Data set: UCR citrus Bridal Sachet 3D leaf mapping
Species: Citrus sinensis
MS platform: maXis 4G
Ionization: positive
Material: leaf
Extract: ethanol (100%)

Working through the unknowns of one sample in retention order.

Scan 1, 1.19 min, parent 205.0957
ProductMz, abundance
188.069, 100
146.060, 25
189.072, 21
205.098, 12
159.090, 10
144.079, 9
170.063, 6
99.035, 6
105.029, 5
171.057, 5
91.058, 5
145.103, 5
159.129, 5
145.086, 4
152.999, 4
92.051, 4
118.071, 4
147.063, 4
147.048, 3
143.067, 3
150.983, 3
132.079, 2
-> [M+H]+ of C11H12N2O2, probably Tryptophan, NC(Cc1c[nH]c2ccccc12)C(=O)O. Likely class: Indoles and derivatives. This scan alone may not settle the call.
Annotated peaks: m/z 144.079 C10H10N+ loss of CH3NO2 | m/z 146.060 C9H8NO+ loss of C2H5NO | m/z 159.090 C10H11N2+ tryptophan immonium | m/z 188.069 C11H10NO2+ loss of NH3 | m/z 205.098 C11H13N2O2+ precursor
Structure candidates for C11H12N2O2 [M+H]+, most likely first: 0.87 Tryptophan, NC(Cc1c[nH]c2ccccc12)C(=O)O | 0.13 none of these

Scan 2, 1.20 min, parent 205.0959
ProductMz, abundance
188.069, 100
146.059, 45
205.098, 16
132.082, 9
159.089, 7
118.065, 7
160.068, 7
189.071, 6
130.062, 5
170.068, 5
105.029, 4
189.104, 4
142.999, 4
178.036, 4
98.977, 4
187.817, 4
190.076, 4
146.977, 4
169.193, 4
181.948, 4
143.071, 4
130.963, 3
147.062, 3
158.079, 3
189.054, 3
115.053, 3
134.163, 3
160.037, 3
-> [M+H]+ of C11H12N2O2, probably Tryptophan, NC(Cc1c[nH]c2ccccc12)C(=O)O. Likely class: Indoles and derivatives. This scan alone may not settle the call.
Annotated peaks: m/z 118.065 C8H8N+ from *c1c[nH]c2ccccc12 | m/z 146.059 C9H8NO+ loss of C2H5NO | m/z 188.069 C11H10NO2+ loss of NH3 | m/z 205.098 C11H13N2O2+ precursor
Structure candidates for C11H12N2O2 [M+H]+, most likely first: 0.87 Tryptophan, NC(Cc1c[nH]c2ccccc12)C(=O)O | 0.13 none of these

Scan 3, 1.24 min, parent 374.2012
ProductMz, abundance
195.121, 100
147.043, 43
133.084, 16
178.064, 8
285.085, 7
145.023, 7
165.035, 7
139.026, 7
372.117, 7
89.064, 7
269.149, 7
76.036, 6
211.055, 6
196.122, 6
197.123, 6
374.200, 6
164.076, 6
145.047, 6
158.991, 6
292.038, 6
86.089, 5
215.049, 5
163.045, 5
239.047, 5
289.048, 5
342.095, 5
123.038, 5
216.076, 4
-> Tentatively OCCOCCOCCOCCOC1OC(CO)C(O)C(O)C1O or a related isomer (C14H28O10, [M+NH4]+). Likely class: Organooxygen compounds. This scan alone may not settle the call.
Annotated peaks: m/z 133.084 C6H13O3+ | m/z 147.043 C9H7O2+ | m/z 158.991 C5H3O6+ | m/z 178.064 C13H8N+ loss of CH24O10 | m/z 195.121 C8H19O5+ loss of C6H13NO5 | m/z 374.200 C14H32NO10+ precursor
Structure candidates for C14H28O10 [M+NH4]+, most likely first: 0.63 OCCOCCOCCOCCOC1OC(CO)C(O)C(O)C1O | 0.37 none of these

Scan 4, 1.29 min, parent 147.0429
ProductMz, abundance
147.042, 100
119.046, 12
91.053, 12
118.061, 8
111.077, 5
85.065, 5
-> Ion formula C9H7O2+; adduct and structure open. This scan alone may not settle the call.

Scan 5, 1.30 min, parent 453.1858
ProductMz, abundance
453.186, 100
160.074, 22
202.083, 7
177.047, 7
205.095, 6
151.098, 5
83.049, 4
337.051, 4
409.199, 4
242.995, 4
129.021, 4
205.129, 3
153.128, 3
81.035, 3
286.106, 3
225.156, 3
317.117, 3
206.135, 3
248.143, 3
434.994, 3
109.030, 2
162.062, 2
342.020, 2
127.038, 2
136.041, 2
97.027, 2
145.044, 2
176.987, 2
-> Likely formula C21H28N2O9 ([M+H]+, ion C21H29N2O9+). This scan alone may not settle the call.
Annotated peaks: m/z 81.035 C5H5O+ | m/z 83.049 C5H7O+ | m/z 97.027 C5H5O2+ | m/z 127.038 C6H7O3+ | m/z 153.128 C10H17O+ | m/z 160.074 C10H10NO+ | m/z 205.095 C11H13N2O2+ | m/z 248.143 C18H18N+ | m/z 286.106 C16H16NO4+ loss of C5H13NO5 | m/z 409.199 C20H29N2O7+ loss of CO2 | m/z 453.186 C21H29N2O9+ precursor

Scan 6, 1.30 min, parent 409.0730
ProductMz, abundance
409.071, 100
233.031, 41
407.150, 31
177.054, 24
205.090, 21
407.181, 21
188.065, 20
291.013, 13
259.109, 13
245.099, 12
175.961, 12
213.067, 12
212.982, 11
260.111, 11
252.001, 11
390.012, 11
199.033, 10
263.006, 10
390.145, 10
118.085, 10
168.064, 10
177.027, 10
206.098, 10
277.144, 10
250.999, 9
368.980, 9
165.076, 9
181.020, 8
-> Best ion formula, uncertain: C16H18NaO11+. This scan alone may not settle the call.

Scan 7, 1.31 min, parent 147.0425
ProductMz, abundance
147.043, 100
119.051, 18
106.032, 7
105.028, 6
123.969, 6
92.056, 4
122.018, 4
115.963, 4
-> Ion formula C9H7O2+; adduct and structure open. This scan alone may not settle the call.

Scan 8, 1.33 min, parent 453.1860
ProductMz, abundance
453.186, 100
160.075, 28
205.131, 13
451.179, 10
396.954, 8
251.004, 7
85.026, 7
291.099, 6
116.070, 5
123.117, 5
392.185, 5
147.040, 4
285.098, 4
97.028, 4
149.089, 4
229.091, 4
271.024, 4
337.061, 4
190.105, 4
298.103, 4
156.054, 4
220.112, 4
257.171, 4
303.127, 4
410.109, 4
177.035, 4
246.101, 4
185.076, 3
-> Likely formula C21H28N2O9 ([M+H]+, ion C21H29N2O9+). This scan alone may not settle the call.
Annotated peaks: m/z 97.028 C5H5O2+ | m/z 116.070 C5H10NO2+ | m/z 123.117 C9H15+ | m/z 147.040 C4H7N2O4+ | m/z 160.075 C10H10NO+ | m/z 185.076 C4H13N2O6+ | m/z 190.105 C8H16NO4+ | m/z 205.131 C12H17N2O+ | m/z 220.112 C16H14N+ | m/z 229.091 C7H17O8+ | m/z 257.171 C14H25O4+ loss of C7H4N2O5 | m/z 285.098 C13H17O7+ loss of C8H12N2O2

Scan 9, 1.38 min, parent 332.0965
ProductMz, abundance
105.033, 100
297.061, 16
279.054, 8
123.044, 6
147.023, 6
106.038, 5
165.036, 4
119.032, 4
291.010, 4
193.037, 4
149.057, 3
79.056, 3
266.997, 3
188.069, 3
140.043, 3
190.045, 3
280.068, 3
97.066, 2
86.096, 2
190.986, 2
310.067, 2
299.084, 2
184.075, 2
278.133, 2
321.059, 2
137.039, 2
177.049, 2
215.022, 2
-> [M+NH4]+ of C13H14O9; best candidate, uncertain: 2-benzoyloxy-3,4,5-trihydroxyhexanedioic acid, O=C(OC(C(=O)O)C(O)C(O)C(O)C(=O)O)c1ccccc1.
Annotated peaks: m/z 105.033 C7H5O+ | m/z 123.044 C7H7O2+ | m/z 297.061 C13H13O8+ loss of H2O + NH3
Structure candidates for C13H14O9 [M+NH4]+, most likely first: 0.53 2-benzoyloxy-3,4,5-trihydroxyhexanedioic acid, O=C(OC(C(=O)O)C(O)C(O)C(O)C(=O)O)c1ccccc1 | 0.47 none of these

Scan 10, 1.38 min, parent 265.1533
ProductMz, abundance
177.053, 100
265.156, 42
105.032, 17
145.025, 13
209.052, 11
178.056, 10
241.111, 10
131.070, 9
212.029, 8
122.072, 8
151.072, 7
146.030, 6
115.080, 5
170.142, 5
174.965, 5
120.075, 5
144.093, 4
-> Tentatively Feruloylputrescine, COc1cc(C=CC(=O)NCCCCN)ccc1O or a related isomer (C14H20N2O3, [M+H]+).
Annotated peaks: m/z 105.032 C7H5O+ loss of C7H16N2O2 | m/z 131.070 C6H11O3+ loss of C8H10N2 | m/z 177.053 C10H9O3+ loss of C4H12N2 | m/z 265.156 C14H21N2O3+ precursor
Structure candidates for C14H20N2O3 [M+H]+, most likely first: 0.38 Feruloylputrescine, COc1cc(C=CC(=O)NCCCCN)ccc1O | 0.06 COc1ccc(C=CC(=O)NCCCCN)cc1O | 0.56 none of these

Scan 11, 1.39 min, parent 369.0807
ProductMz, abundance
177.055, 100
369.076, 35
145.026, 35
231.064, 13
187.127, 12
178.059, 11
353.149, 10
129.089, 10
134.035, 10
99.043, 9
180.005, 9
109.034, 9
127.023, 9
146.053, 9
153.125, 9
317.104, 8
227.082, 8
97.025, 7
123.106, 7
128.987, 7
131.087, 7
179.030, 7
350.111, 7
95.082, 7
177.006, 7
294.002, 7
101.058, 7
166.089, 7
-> Best ion formula, uncertain: C16H17O10+.
Annotated peaks: m/z 99.043 C5H7O2+ | m/z 101.058 C5H9O2+ | m/z 127.023 C2H7O6+ | m/z 145.026 C9H5O2+ | m/z 177.055 C10H9O3+ loss of C6H8O7 | m/z 231.064 C13H11O4+ loss of C3H6O6

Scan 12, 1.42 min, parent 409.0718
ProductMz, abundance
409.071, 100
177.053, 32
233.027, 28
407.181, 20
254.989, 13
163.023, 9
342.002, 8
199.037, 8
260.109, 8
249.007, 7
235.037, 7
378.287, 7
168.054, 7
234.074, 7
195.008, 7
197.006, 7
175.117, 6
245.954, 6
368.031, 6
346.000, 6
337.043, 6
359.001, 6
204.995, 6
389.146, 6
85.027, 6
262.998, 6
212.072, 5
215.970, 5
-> Best ion formula, uncertain: C16H18NaO11+. This scan alone may not settle the call.

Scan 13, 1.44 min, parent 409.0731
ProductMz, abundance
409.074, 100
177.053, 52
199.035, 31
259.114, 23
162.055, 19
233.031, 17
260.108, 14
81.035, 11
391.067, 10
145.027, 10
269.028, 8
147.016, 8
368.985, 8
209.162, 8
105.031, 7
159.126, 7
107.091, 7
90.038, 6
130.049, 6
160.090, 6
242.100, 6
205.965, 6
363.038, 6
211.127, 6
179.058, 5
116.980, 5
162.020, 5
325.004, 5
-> Best ion formula, uncertain: C16H18NaO11+. This scan alone may not settle the call.

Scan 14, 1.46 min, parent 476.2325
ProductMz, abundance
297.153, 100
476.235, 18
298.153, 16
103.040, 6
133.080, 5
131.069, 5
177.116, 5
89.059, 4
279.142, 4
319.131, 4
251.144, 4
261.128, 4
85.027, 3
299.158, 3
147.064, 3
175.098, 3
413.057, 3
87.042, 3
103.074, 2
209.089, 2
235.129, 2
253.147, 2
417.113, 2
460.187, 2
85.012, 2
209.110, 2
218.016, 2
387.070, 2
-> Best ion formula, uncertain: C18H38NO13+.
Annotated peaks: m/z 89.059 C4H9O2+ | m/z 131.069 C6H11O3+ | m/z 279.142 C12H23O7+ loss of C6H15NO6 | m/z 297.153 C12H25O8+ loss of C6H13NO5 | m/z 476.235 C18H38NO13+ precursor
Structure candidates for C18H34O13 [M+NH4]+, most likely first: 0.12 O=C(O)COCCOCCOCCOCCOCCOC1OC(CO)C(O)C(O)C1O (in silico) | 0.88 none of these

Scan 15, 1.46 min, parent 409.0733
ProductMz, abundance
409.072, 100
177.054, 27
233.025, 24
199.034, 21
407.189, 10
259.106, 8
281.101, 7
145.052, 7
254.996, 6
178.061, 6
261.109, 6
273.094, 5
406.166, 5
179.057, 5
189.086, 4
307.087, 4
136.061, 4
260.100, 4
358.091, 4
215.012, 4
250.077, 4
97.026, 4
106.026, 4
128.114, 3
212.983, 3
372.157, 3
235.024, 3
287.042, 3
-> Tentatively O-Feruloylgalactaric acid, COc1cc(C=CC(=O)OC(C(=O)O)C(O)C(O)C(O)C(=O)O)ccc1O or a related isomer (C16H18O11, [M+Na]+).
Annotated peaks: m/z 97.026 C3H6NaO2+ | m/z 177.054 C10H9O3+ | m/z 199.034 C10H8NaO3+ | m/z 212.983 C2H6NaO10+ loss of C14H12O | m/z 233.025 C6H10NaO8+ loss of C10H8O3 | m/z 235.024 C11H7O6+ loss of C5H11NaO5 | m/z 409.072 C16H18NaO11+ precursor
Structure candidates for C16H18O11 [M+Na]+, most likely first: 0.31 O-Feruloylgalactaric acid, COc1cc(C=CC(=O)OC(C(=O)O)C(O)C(O)C(O)C(=O)O)ccc1O | 0.69 none of these

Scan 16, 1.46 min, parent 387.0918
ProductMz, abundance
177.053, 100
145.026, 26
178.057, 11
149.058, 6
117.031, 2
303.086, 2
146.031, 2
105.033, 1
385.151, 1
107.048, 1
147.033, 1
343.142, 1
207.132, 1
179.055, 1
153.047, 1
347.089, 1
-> Likely formula C16H18O11 ([M+H]+, ion C16H19O11+). This scan alone may not settle the call.
Annotated peaks: m/z 149.058 C9H9O2+ | m/z 177.053 C10H9O3+
Structure candidates for C16H18O11 [M+H]+, most likely first: 0.26 O-Feruloylgalactaric acid, COc1cc(C=CC(=O)OC(C(=O)O)C(O)C(O)C(O)C(=O)O)ccc1O | 0.74 none of these

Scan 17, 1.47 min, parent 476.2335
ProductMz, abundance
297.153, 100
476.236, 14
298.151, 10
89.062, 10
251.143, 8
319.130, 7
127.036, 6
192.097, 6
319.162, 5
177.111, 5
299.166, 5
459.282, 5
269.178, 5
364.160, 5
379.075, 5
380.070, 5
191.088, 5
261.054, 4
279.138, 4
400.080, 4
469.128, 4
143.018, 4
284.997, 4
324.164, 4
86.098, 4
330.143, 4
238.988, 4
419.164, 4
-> Best ion formula, uncertain: C18H38NO13+. This scan alone may not settle the call.
Annotated peaks: m/z 143.018 C2H7O7+ | m/z 177.111 C8H17O4+ | m/z 297.153 C12H25O8+ loss of C6H13NO5 | m/z 298.151 C11H24NO8+ loss of C7H14O5 | m/z 299.166 C12H27O8+ loss of C6H11NO5 | m/z 324.164 C13H26NO8+ loss of C5H12O5 | m/z 364.160 C15H26NO9+ loss of C3H12O4 | m/z 476.236 C18H38NO13+ precursor

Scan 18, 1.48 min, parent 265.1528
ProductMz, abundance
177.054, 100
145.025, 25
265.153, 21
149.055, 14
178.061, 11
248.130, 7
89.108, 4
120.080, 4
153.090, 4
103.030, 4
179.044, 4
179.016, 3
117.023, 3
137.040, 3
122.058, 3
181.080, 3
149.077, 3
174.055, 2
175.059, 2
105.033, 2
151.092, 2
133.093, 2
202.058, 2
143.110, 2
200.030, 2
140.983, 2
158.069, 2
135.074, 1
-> [M+H]+ of C14H20N2O3, probably Feruloylputrescine, COc1cc(C=CC(=O)NCCCCN)ccc1O. This scan alone may not settle the call.
Annotated peaks: m/z 177.054 C10H9O3+ feruloyl acylium | m/z 265.153 C14H21N2O3+ precursor
Structure candidates for C14H20N2O3 [M+H]+, most likely first: 0.72 Feruloylputrescine, COc1cc(C=CC(=O)NCCCCN)ccc1O | 0.06 COc1ccc(C=CC(=O)NCCCCN)cc1O | 0.22 none of these

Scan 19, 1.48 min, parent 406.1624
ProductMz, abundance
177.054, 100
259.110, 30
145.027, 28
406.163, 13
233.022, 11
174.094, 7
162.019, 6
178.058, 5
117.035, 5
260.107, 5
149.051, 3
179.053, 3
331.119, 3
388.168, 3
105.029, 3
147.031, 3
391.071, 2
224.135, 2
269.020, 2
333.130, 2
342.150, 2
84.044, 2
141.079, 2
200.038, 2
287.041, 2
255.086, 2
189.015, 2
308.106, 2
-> Ion formula C24H24NO5+; adduct and structure open. This scan alone may not settle the call.
Annotated peaks: m/z 145.027 C9H5O2+ | m/z 177.054 C10H9O3+ | m/z 259.110 C19H15O+ loss of C5H9NO4 | m/z 260.107 C18H14NO+ loss of C6H10O4 | m/z 406.163 C24H24NO5+ precursor
